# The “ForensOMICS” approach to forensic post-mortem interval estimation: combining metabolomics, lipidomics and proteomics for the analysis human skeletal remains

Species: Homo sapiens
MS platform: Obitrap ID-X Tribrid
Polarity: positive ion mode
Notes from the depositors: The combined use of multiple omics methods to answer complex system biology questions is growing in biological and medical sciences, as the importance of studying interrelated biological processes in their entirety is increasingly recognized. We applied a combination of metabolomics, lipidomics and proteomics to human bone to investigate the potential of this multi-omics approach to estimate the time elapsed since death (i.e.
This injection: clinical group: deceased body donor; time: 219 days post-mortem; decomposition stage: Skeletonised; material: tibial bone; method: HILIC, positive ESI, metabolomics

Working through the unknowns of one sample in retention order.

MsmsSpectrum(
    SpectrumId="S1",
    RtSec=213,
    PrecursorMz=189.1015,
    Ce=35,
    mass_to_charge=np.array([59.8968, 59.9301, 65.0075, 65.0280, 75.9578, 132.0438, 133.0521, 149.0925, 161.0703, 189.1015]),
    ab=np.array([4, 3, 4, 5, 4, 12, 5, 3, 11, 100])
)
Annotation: Ion formula probably C11H13N2O+.

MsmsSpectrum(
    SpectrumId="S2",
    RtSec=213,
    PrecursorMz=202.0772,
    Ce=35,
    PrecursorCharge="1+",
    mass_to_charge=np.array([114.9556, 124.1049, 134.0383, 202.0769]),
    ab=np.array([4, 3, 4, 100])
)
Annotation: Likely inorganic or metal-containing ion. A better scan would help confirm this.

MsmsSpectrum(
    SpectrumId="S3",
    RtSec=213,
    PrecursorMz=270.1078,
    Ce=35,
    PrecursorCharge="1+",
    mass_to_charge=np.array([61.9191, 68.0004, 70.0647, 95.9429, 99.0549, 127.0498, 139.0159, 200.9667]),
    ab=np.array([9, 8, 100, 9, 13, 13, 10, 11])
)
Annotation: Likely formula C11H15N3O5 ([M+H]+, ion C11H16N3O5+). Likely class: Carboxylic acids and derivatives.
Possible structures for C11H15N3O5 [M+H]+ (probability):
  CN1CC(=O)N(CC(=O)N2CCCC2C(=O)O)C1=O, p=23%
  not listed, p=77%
Annotated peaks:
  70.0647 = C4H8N+
  99.0549 = C4H7N2O+ loss of C7H9NO4
  127.0498 = C5H7N2O2+ loss of C6H9NO3

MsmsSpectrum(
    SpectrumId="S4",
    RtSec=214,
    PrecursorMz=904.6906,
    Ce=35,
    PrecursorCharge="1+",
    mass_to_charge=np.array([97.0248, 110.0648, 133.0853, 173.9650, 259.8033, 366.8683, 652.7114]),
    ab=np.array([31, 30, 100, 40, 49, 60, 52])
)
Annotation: Ion formula probably C46H98NO15+. A better scan would help confirm this.

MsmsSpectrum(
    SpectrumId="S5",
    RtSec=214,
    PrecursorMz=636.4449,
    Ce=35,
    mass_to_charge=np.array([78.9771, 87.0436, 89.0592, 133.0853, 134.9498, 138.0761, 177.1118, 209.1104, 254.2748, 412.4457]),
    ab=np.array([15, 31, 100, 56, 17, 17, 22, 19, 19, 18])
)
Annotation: Unknown. The spectrum may be mixed.

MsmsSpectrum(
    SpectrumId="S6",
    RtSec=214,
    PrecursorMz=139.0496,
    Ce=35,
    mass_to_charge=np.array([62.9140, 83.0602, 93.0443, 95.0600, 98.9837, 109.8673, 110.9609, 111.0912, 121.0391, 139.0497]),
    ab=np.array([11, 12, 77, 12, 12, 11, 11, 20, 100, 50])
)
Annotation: Tentatively Urocanic acid, O=C(O)C=Cc1cnc[nH]1 (C6H6N2O2, [M+H]+). The spectrum may be mixed.
Possible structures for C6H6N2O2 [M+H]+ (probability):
  Urocanic acid, O=C(O)C=Cc1cnc[nH]1, p=54%
  1H-1,4-diazepine-2-carboxylic acid, O=C(O)C1=CN=CC=CN1, p=8%
  not listed, p=38%
Annotated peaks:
  83.0602 = C4H7N2+ loss of C2O2
  93.0443 = C5H5N2+ loss of CH2O2
  95.0600 = C5H7N2+ loss of CO2
  121.0391 = C6H5N2O+ loss of H2O
  139.0497 = precursor

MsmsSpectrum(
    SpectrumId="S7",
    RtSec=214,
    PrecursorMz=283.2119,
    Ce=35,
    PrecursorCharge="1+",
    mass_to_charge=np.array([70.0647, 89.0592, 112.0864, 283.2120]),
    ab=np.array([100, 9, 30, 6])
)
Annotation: Candidate ion formulas, none certain: C14H27N4O2+ 0.82. Top candidate: [M+H]+ of C14H26N4O2. If C14H27N4O2+: assigned ions: 112.0864 C5H10N3+, 70.0647 C4H8N+.

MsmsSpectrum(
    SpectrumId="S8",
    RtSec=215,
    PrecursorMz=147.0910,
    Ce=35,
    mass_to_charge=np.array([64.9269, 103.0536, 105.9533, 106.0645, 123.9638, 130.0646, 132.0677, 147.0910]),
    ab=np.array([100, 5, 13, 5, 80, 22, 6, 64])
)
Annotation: Likely inorganic or metal-containing ion. The spectrum may be mixed.

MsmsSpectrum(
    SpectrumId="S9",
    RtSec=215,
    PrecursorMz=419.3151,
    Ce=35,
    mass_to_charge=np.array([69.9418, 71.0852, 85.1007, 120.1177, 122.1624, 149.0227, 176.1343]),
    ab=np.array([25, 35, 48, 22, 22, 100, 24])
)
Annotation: Likely Diisononyl phthalate, CC(C)CCCCCCOC(=O)c1ccccc1C(=O)OCCCCCCC(C)C or a close isomer (C26H42O4, [M+H]+). Likely class: Benzene and substituted derivatives.
Possible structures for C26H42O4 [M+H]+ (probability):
  Diisononyl phthalate, CC(C)CCCCCCOC(=O)c1ccccc1C(=O)OCCCCCCC(C)C, p=20%
  Bis(3,5,5-trimethylhexyl) phthalate, CC(CCOC(=O)c1ccccc1C(=O)OCCC(C)CC(C)(C)C)CC(C)(C)C, p=9%
  bis(2,4-dimethylheptyl) benzene-1,2-dicarboxylate, CCCC(C)CC(C)COC(=O)c1ccccc1C(=O)OCC(C)CC(C)CCC, p=5%
  Dinonyl phthalate, CCCCCCCCCOC(=O)c1ccccc1C(=O)OCCCCCCCCC, p=4%
  not listed, p=62%
Annotated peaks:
  71.0852 = C5H11+
  85.1007 = C6H13+
  149.0227 = C8H5O3+

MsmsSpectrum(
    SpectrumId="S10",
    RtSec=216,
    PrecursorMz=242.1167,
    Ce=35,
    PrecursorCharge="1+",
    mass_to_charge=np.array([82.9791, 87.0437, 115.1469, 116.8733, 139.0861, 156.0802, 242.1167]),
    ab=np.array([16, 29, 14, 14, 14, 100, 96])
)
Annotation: Ion formula probably C15H16NO2+.
Annotated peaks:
  87.0437 = C4H7O2+ loss of C11H9N
  156.0802 = C11H10N+ loss of C4H6O2
  242.1167 = precursor

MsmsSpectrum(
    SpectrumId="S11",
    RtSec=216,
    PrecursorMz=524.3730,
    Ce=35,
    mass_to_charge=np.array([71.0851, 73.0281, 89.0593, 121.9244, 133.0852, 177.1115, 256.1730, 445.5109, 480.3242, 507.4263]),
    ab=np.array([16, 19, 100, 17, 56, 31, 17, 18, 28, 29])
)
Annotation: No annotation. The spectrum may be mixed.

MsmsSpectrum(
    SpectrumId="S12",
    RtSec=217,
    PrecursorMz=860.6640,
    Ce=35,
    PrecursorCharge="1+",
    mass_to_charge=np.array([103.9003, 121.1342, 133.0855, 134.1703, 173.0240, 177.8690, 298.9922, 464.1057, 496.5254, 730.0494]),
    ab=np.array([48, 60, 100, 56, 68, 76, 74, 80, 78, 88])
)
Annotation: Ion formula probably C44H94NO14+. A better scan would help confirm this.

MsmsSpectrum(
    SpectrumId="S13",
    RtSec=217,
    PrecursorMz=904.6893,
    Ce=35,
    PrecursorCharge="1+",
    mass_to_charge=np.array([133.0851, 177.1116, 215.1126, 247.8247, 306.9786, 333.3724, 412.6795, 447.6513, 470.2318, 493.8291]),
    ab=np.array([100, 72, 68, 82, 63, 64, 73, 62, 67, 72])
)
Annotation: Ion formula probably C46H98NO15+. A better scan would help confirm this. Much of the strong signal is not assigned to this ion.

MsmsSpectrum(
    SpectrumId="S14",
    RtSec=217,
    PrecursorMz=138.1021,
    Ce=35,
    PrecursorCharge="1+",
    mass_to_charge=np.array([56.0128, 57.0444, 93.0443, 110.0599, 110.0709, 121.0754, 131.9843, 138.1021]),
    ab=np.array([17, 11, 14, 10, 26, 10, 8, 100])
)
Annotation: Likely formula C7H11N3 ([M+H]+, ion C7H12N3+).
Annotated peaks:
  57.0444 = C2H5N2+ loss of C5H7N
  93.0443 = C5H5N2+ loss of C2H7N
  110.0709 = C5H8N3+ loss of C2H4
  121.0754 = C7H9N2+ loss of NH3
  138.1021 = precursor

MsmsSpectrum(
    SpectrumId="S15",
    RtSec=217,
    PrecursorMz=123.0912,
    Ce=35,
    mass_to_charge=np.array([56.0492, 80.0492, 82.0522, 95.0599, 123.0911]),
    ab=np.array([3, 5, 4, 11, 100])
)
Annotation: Likely formula C7H10N2 ([M+H]+, ion C7H11N2+). The spectrum may be mixed.
Annotated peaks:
  56.0492 = C3H6N+ loss of C4H5N
  80.0492 = C5H6N+ loss of C2H5N
  95.0599 = C5H7N2+ loss of C2H4
  123.0911 = precursor

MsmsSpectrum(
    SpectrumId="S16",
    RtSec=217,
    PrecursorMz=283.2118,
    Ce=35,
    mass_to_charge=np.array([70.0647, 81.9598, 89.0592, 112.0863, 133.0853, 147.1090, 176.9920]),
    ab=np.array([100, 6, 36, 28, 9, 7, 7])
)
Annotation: Candidate ion formulas, none certain: C14H27N4O2+ 0.70. If C14H27N4O2+: main product ions: 112.0863 C5H10N3+, 70.0647 C4H8N+. The spectrum may be mixed.

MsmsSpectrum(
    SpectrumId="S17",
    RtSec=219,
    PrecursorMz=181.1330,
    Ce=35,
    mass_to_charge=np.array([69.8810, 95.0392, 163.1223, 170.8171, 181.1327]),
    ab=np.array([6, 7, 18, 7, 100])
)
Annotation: Likely formula C10H16N2O ([M+H]+, ion C10H17N2O+).

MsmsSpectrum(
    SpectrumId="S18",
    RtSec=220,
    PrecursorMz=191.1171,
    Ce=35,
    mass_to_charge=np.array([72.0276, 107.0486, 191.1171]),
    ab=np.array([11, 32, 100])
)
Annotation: Ion formula C11H15N2O+; adduct and structure open. A better scan would help confirm this.
Annotated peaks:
  107.0486 = C7H7O+ loss of C4H8N2
  191.1171 = precursor

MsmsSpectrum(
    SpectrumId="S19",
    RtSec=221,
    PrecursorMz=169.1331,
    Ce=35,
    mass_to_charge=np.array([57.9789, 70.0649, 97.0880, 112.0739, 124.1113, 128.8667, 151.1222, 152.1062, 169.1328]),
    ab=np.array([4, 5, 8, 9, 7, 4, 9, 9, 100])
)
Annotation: Likely formula C9H16N2O ([M+H]+, ion C9H17N2O+).
Possible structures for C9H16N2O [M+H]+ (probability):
  2,2,5,5-tetramethyl-2,5-dihydro-1H-pyrrole-3-carboxamide, CC1(C)C=C(C(N)=O)C(C)(C)N1, p=11%
  2,8-diazaspiro[5.5]undecan-1-one, O=C1NCCCC12CCCNC2, p=6%
  2,9-diazaspiro[5.5]undecan-1-one, O=C1NCCCC12CCNCC2, p=3%
  not listed, p=80%
Annotated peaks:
  70.0649 = C4H8N+ loss of C5H9NO
  124.1113 = C8H14N+ loss of CH3NO
  151.1222 = C9H15N2+ loss of H2O
  152.1062 = C9H14NO+ loss of NH3
  169.1328 = precursor

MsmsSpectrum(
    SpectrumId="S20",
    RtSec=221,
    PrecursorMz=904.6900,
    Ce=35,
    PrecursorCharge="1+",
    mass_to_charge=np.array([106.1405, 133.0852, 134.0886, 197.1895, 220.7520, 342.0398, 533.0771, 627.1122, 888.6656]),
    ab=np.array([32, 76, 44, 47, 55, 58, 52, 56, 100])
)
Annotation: Ion formula probably C46H98NO15+. A better scan would help confirm this.

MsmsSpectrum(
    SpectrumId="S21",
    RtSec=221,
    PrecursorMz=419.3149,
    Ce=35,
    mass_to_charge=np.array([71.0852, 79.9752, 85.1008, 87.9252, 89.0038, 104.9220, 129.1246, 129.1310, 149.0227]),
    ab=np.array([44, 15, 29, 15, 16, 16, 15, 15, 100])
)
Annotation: Ion formula C26H43O4+; adduct and structure open. Likely class: Benzene and substituted derivatives. A better scan would help confirm this.
Possible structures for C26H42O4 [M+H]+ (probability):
  Diisononyl phthalate, CC(C)CCCCCCOC(=O)c1ccccc1C(=O)OCCCCCCC(C)C, p=14%
  Octyl decyl phthalate, CCCCCCCCCCOC(=O)c1ccccc1C(=O)OCCCCCCCC, p=3%
  not listed, p=83%
Annotated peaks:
  71.0852 = C5H11+
  85.1008 = C6H13+
  149.0227 = C8H5O3+

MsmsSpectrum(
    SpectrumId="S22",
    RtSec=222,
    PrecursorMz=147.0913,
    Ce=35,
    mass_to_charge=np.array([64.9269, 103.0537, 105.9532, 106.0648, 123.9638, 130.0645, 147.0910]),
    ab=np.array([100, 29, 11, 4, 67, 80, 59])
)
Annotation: Ion formula probably C9H11N2+. The spectrum may be mixed.

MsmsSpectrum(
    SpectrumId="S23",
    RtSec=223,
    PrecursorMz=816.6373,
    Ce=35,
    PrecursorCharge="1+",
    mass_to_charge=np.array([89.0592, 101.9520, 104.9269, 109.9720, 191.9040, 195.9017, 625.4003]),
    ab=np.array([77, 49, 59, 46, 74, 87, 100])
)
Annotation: Ion formula probably C42H90NO13+. A better scan would help confirm this. Much of the strong signal is not assigned to this ion.

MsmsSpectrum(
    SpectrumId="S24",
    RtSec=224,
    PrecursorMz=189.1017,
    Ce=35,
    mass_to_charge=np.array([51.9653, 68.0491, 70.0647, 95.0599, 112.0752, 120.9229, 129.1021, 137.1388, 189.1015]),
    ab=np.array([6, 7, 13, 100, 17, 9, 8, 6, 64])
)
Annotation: Likely formula C11H12N2O ([M+H]+, ion C11H13N2O+).
Annotated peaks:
  68.0491 = C4H6N+ loss of C7H7NO
  70.0647 = C4H8N+ loss of C7H5NO
  95.0599 = C5H7N2+ loss of C6H6O
  112.0752 = C6H10NO+ loss of C5H3N
  189.1015 = precursor

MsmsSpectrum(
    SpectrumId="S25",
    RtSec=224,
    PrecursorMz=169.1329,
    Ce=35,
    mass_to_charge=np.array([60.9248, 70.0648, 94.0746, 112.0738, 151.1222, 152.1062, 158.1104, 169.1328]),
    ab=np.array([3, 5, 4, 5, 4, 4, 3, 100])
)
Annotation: Ion formula probably C9H17N2O+.

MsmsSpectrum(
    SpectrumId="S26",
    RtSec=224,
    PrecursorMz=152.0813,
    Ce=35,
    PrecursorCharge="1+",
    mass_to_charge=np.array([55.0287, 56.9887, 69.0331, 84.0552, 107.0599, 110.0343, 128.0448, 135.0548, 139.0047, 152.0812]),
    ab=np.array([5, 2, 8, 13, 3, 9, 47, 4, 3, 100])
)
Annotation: Likely formula C7H9N3O ([M+H]+, ion C7H10N3O+).

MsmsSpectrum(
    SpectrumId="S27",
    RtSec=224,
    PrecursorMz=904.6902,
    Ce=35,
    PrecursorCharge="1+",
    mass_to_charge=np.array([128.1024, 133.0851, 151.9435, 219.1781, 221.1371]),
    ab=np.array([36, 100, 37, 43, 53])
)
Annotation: Tentatively CCCCCCCCCCCCCCCCCCOCCOCCOCCOCCOCCOCCOCCOCCOCCOCCOCCOCCOCCOCCO or a related isomer (C46H94O15, [M+NH4]+). A better scan would help confirm this.
Possible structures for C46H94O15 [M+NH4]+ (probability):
  CCCCCCCCCCCCCCCCCCOCCOCCOCCOCCOCCOCCOCCOCCOCCOCCOCCOCCOCCOCCO, p=56%
  not listed, p=44%
Annotated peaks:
  133.0851 = C6H13O3+
  221.1371 = C10H21O5+

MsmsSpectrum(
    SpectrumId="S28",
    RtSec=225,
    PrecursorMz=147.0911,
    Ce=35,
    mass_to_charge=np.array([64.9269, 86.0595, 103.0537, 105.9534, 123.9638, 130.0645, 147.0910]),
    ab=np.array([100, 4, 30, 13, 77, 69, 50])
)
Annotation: Ion formula probably C9H11N2+. Much of the strong signal is not assigned to this ion. The spectrum may be mixed.

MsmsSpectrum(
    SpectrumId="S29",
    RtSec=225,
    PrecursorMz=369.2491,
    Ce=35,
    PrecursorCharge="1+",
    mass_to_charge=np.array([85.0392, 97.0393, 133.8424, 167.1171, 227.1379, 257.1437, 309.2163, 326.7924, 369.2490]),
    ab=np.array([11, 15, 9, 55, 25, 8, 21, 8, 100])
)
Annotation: Candidate ion formulas, none certain: C18H33N4O4+ 0.08.

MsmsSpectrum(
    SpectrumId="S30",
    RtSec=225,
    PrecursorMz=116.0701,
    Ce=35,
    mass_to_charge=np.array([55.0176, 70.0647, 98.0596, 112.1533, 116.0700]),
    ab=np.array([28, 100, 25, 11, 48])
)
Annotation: Likely formula C5H9NO2 ([M+H]+, ion C5H10NO2+).
Possible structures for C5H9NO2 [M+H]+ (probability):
  Proline, O=C(O)C1CCCN1, p=14%
  not listed, p=86%
Annotated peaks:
  55.0176 = C3H3O+ loss of C2H7NO
  70.0647 = C4H8N+ loss of CH2O2
  98.0596 = C5H8NO+ loss of H2O
  116.0700 = precursor
